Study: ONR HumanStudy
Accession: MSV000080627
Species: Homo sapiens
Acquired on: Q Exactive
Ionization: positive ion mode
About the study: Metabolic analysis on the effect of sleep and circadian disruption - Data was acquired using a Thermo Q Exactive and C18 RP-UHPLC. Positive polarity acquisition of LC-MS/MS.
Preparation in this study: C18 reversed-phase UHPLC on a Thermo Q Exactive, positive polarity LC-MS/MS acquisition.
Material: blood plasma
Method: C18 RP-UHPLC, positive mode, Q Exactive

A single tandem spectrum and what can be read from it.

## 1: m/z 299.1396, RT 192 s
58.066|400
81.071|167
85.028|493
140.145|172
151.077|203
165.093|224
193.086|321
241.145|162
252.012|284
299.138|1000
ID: Tentative composition C17H19N2O3+. This scan alone may not settle the call. Estimated probability 0.61.
Assigned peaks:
- 299.138 C17H19N2O3+ precursor
- 241.145 C16H19NO+•
- 193.086 C11H13O3+ (loss of C6H6N2)
- 85.028 C4H5O2+
- 81.071 C6H9+
- 58.066 C3H8N+
